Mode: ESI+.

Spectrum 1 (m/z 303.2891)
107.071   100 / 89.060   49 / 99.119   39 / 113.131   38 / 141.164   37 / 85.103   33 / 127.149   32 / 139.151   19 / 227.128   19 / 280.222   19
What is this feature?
Best ion formula, uncertain: C18H39O3+. A better scan would help confirm this. Retention time: 7.2 min.

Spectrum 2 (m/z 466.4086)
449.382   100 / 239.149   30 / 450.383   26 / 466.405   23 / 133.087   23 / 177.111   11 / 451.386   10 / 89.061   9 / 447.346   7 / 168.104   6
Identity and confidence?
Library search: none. No formula scored well. Precursor loses NH3 to 449.382. Fragments with one fitting formula: 133.087 C6H13O3+. Often a marker: 133.087 (polyethylene glycol unit); isomers are possible. Retention time: 7.4 min.

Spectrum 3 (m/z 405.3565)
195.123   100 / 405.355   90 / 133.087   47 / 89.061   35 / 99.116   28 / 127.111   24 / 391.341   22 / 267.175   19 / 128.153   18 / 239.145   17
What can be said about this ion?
Best ion formula, uncertain: C23H49O5+. Retention time: 7.5 min.

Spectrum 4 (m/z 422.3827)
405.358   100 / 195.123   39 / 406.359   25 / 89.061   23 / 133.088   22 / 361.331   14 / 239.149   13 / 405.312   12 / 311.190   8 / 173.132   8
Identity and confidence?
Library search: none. No formula scored well. Precursor loses NH3 to 405.358. Fragments with one fitting formula: 89.061 C4H9O2+. Often a marker: 89.061 (polyethylene glycol unit); isomers are possible. Retention time: 7.5 min.

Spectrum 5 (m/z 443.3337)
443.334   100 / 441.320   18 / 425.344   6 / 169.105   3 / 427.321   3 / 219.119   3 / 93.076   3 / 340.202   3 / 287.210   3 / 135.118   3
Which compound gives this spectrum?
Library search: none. No formula scored well. Retention time: 7.5 min.

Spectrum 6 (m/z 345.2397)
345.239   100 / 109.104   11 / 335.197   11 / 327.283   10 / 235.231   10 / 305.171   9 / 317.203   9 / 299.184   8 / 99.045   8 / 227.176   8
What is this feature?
Best ion formula, uncertain: C20H34NaO3+. Another ion of the same compound would help confirm this. Retention time: 7.5 min.

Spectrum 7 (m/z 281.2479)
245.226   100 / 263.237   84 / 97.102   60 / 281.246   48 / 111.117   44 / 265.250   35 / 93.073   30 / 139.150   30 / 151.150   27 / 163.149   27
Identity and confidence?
Likely formula C18H32O2 ([M+H]+, ion C18H33O2+). Confidence 0.81. Retention time: 7.6 min.
Peak assignments: 97.102 C7H13+ (C11H20O2 lost); 111.117 C8H15+ (C10H18O2 lost); 163.149 C12H19+ (C6H14O2 lost); 245.226 C18H29+ (2 H2O lost); 263.237 C18H31O+ (H2O lost); 281.246 precursor

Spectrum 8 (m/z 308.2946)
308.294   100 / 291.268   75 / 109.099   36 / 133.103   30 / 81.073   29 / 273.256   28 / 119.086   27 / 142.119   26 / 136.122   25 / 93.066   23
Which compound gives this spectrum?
Best ion formula, uncertain: C20H38NO+. Much of the strong signal is not assigned to this ion. Retention time: 7.7 min.

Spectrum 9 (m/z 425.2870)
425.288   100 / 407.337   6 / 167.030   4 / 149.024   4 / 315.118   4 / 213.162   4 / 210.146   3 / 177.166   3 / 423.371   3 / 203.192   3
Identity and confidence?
Best ion formula, uncertain: C22H42NaO6+. A better scan would help confirm this. Retention time: 7.7 min.

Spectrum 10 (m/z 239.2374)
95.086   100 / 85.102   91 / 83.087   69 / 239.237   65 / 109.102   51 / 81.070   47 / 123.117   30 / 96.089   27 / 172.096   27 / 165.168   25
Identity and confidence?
Tentatively Palmitic acid, CCCCCCCCCCCCCCCC(=O)O or a related isomer (C16H32O2, [M+H-H2O]+). Retention time: 7.9 min.

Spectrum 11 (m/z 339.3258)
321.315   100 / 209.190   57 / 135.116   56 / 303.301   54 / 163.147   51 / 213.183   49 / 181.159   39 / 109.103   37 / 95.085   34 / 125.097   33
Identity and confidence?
Likely formula C22H42O2 ([M+H]+, ion C22H43O2+). Retention time: 7.9 min.

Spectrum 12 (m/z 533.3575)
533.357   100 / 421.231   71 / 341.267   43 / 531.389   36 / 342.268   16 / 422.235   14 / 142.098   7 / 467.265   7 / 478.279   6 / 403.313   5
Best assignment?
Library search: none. No formula scored well. Retention time: 8.1 min.

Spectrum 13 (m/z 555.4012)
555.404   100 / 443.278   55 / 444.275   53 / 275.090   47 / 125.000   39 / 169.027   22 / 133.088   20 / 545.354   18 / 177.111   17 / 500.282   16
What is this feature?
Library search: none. No formula scored well. Retention time: 8.1 min.

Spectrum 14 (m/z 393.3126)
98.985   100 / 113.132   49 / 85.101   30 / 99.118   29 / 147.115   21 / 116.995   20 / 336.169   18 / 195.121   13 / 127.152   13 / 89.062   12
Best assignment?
Best ion formula, uncertain: C21H46O4P+. Confidence 0.59. Retention time: 8.1 min.
Peak assignments: 85.101 C6H13+; 98.985 H4O4P+; 113.132 C8H17+

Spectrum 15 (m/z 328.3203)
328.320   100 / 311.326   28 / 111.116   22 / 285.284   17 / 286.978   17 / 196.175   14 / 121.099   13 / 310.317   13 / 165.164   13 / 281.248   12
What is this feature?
Best ion formula, uncertain: C20H42NO2+. Much of the strong signal is not assigned to this ion. Retention time: 8.2 min.

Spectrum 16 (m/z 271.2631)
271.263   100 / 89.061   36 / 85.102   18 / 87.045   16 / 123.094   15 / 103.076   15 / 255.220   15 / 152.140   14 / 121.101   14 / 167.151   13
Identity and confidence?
Likely formula C17H34O2 ([M+H]+, ion C17H35O2+). Retention time: 8.2 min.

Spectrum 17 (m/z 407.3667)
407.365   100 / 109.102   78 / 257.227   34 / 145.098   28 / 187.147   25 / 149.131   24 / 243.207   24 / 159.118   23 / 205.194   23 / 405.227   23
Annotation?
Best ion formula, uncertain: C30H47+. Another ion of the same compound would help confirm this. Retention time: 8.2 min.

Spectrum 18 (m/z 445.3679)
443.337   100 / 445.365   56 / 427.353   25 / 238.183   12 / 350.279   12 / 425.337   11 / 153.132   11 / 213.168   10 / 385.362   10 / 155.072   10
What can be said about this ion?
Best ion formula, uncertain: C29H49O3+. Much of the strong signal is not assigned to this ion. Retention time: 8.3 min.

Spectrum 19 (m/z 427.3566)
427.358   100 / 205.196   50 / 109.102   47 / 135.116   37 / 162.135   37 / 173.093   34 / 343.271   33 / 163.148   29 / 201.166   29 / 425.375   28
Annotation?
Best ion formula, uncertain: C29H47O2+. Retention time: 8.3 min.

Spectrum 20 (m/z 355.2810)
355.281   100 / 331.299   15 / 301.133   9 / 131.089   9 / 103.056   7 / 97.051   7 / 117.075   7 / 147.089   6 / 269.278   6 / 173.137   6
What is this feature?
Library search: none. No formula scored well. Retention time: 8.3 min.

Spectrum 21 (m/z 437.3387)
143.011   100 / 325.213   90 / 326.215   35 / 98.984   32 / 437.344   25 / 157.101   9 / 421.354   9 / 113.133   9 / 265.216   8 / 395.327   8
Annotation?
Best ion formula, uncertain: C30H45O2+. A better scan would help confirm this. Much of the strong signal is not assigned to this ion. Retention time: 8.4 min.

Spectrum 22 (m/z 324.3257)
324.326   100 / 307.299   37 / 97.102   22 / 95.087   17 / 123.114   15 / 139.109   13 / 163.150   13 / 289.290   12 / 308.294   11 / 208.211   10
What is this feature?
Best ion formula, uncertain: C21H42NO+. Retention time: 8.4 min.

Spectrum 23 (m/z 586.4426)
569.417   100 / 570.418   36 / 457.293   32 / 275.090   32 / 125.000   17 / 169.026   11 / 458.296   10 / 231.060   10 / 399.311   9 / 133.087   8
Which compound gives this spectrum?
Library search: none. No formula scored well. Precursor loses NH3 to 569.417. Fragments with one fitting formula: 133.087 C6H13O3+. Retention time: 8.5 min.

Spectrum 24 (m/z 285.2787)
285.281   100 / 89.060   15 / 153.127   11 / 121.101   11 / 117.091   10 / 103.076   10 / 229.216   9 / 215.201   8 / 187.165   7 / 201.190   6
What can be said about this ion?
Composition C18H37O2+; not identified further. Retention time: 8.5 min.

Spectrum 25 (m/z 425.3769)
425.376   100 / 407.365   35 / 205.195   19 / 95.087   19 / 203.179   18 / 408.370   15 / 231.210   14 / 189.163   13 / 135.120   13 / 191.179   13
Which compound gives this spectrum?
Composition C30H49O+; not identified further. Retention time: 8.5 min.

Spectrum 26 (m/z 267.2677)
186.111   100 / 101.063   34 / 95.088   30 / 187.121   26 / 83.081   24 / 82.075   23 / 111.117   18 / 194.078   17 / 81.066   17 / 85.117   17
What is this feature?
Best ion formula, uncertain: C18H35O+. A better scan would help confirm this. Much of the strong signal is not assigned to this ion. Retention time: 8.5 min.

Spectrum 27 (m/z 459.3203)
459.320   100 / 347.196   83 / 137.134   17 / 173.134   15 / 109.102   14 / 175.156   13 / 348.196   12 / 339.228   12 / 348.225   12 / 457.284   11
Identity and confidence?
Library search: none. No formula scored well. Fragments with one fitting formula: 109.102 C8H13+. Retention time: 8.6 min.

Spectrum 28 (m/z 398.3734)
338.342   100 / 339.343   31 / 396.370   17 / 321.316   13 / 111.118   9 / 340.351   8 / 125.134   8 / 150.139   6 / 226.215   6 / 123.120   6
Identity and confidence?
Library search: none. No formula scored well. Fragments with one fitting formula: 125.134 C9H17+, 111.118 C8H15+. Retention time: 8.7 min.

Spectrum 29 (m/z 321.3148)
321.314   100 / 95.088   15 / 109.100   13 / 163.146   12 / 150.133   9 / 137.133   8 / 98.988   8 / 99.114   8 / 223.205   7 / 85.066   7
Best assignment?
Best ion formula, uncertain: C22H41O+. Retention time: 8.7 min.

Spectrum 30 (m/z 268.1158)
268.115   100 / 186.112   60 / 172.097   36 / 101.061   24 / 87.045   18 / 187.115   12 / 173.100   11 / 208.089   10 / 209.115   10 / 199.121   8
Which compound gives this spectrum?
Best ion formula, uncertain: C11H19NNaO5+. Confidence 0.59. Retention time: 8.8 min.
Peak assignments: 87.045 C4H7O2+ (C7H12NNaO3 lost); 172.097 C8H14NO3+ (C3H5NaO2 lost); 186.112 C9H16NO3+ (C2H3NaO2 lost); 209.115 C10H18NaO3+ (CHNO2 lost); 268.115 precursor
Chance of each structure for C11H19NO5 [M+Na]+: CC(=O)OCCCN(CCOC(C)=O)C(C)=O (in silico), p=11%; none of these, p=89%

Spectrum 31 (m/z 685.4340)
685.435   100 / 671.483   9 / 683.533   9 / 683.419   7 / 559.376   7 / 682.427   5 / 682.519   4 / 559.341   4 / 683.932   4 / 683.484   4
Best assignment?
Best ion formula, uncertain: C42H63NaO4P+. Another ion of the same compound would help confirm this. Retention time: 8.8 min.

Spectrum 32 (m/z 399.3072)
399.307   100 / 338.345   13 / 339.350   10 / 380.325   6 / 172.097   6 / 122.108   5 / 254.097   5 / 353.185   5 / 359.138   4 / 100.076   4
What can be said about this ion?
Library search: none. No formula scored well. Fragments with one fitting formula: 172.097 C8H14NO3+, 100.076 C5H10NO+. Retention time: 8.8 min.

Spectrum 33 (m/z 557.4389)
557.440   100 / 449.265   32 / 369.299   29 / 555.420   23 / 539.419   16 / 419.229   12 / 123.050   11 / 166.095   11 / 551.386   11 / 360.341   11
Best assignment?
Best ion formula, uncertain: C30H62NaO7+. Another ion of the same compound would help confirm this. Retention time: 8.9 min.

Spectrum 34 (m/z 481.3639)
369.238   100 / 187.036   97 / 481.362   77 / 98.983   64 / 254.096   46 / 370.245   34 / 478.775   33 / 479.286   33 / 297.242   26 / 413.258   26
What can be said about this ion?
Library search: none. No formula scored well. Retention time: 8.9 min.

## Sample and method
Sample origin: Homo sapiens
MS platform: maXis
Preparation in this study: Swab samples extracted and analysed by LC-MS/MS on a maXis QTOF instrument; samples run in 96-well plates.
Sample: material: skin of right hand
Project: Amazon skin and environmental samples
Tags: Amazon, skin, environment
